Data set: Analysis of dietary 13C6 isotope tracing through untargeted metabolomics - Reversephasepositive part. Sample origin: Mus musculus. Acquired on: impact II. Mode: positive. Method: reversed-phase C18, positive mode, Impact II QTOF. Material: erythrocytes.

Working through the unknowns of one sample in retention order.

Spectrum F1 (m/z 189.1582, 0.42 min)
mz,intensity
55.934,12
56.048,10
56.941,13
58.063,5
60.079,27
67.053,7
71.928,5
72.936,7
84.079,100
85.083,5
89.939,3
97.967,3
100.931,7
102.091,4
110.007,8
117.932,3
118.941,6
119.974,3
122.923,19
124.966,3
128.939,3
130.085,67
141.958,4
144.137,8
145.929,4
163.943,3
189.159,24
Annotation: Ion formula probably C9H21N2O2+. The call may need more than this one scan. (p = 0.80).
Annotated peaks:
  56.048: C3H6N+
  60.079: C3H10N+
  84.079: C5H10N+
  130.085: C6H12NO2+
  144.137: C8H18NO+
  189.159: C9H21N2O2+ (precursor)

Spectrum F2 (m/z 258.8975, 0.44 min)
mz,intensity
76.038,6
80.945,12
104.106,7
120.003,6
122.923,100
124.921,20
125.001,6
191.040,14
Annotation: Likely inorganic or metal-containing ion. (p = 0.80)

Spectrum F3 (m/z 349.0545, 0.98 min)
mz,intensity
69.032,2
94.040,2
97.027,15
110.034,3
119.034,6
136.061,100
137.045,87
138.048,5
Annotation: Tentatively Inosine-5'-monophosphate, O=c1nc[nH]c2c1ncn2C1OC(COP(=O)(O)O)C(O)C1O (C10H13N4O8P, [M+H]+). Class: Purine nucleotides. (p = 0.67).
Annotated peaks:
  97.027: C5H5O2+
  137.045: C5H5N4O+
Candidates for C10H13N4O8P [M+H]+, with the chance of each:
  67% Inosine-5'-monophosphate, O=c1nc[nH]c2c1ncn2C1OC(COP(=O)(O)O)C(O)C1O
  33% none of these

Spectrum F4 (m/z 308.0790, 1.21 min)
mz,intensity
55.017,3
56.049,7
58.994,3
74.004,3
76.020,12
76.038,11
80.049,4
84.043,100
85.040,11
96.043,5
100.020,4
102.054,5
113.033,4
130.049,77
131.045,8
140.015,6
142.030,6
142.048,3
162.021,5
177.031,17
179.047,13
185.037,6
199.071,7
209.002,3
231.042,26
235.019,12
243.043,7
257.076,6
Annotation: No formula scored well. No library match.

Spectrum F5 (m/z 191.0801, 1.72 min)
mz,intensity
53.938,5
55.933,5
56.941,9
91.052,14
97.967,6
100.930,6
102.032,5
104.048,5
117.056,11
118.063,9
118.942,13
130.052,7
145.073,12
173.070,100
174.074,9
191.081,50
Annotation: Ion formula probably C10H11N2O2+. The call may need more than this one scan. (p = 0.84).
Annotated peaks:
  91.052: C7H7+
  102.032: C7H4N+
  104.048: C7H6N+
  117.056: C8H7N+•
  173.070: C10H9N2O+
  191.081: C10H11N2O2+ (precursor)

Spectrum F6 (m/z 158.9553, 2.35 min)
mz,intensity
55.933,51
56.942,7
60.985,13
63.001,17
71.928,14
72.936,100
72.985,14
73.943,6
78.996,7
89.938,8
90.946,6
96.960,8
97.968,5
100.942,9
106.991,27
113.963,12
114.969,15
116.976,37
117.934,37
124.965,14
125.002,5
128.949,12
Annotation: Likely inorganic or metal-containing ion. (p = 0.80)

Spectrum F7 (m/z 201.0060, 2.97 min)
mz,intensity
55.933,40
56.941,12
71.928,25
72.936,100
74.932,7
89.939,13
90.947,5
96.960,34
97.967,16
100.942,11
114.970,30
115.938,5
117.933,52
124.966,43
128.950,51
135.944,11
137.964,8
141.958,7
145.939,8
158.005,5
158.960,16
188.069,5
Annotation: Likely inorganic or metal-containing ion. (p = 0.80)

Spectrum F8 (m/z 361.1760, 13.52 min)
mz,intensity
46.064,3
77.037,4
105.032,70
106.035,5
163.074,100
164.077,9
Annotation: Tentative formulas, best first: C16H29N2O5S+ (score 0.25, explains 92%). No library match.

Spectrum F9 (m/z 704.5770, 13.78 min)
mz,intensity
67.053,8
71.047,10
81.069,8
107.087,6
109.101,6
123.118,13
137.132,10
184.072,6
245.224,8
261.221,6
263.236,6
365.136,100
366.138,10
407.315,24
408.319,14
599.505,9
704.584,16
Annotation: The ion is C43H78NO6+.

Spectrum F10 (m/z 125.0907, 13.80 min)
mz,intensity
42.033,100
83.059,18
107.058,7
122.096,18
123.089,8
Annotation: No formula scored well. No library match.

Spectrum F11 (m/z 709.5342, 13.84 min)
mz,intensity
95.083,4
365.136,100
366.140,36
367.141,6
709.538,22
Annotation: The ion is C43H74NaO6+. This ion alone may not settle the call.

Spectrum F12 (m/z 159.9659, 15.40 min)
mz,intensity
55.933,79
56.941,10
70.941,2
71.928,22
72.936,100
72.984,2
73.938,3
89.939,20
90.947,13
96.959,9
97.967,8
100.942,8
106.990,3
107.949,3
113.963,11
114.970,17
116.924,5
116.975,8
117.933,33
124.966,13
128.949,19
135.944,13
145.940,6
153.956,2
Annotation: Likely inorganic or metal-containing ion. (p = 0.80)

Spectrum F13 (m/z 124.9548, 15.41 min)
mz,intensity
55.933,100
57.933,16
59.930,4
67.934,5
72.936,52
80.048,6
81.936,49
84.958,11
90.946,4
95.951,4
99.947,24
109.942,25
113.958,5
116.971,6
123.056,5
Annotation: Likely inorganic or metal-containing ion. (p = 0.65)

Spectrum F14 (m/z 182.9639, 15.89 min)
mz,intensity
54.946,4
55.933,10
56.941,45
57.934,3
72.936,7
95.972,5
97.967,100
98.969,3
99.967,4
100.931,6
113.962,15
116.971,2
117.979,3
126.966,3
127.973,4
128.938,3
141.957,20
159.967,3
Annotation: Likely inorganic or metal-containing ion. (p = 0.65)

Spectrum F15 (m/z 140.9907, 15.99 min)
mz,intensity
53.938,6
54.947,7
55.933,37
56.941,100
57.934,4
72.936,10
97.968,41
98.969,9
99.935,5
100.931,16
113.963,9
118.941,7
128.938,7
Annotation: Likely inorganic or metal-containing ion. (p = 0.80)

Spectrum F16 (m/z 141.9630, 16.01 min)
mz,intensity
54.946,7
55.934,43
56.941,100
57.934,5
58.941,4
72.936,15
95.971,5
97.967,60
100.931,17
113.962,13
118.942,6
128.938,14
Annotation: Likely inorganic or metal-containing ion. (p = 0.80)

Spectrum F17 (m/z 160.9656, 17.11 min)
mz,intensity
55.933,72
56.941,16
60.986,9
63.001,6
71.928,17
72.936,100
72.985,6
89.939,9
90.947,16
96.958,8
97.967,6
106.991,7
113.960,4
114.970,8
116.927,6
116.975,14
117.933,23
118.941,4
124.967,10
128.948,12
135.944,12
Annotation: Likely inorganic or metal-containing ion. (p = 0.65)

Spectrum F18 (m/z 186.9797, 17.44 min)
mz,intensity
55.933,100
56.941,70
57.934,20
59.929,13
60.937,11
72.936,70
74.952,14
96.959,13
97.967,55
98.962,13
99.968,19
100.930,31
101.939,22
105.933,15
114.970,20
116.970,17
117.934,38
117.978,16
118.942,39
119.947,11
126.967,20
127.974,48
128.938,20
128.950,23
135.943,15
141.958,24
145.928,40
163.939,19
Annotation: Likely inorganic or metal-containing ion. (p = 0.80)
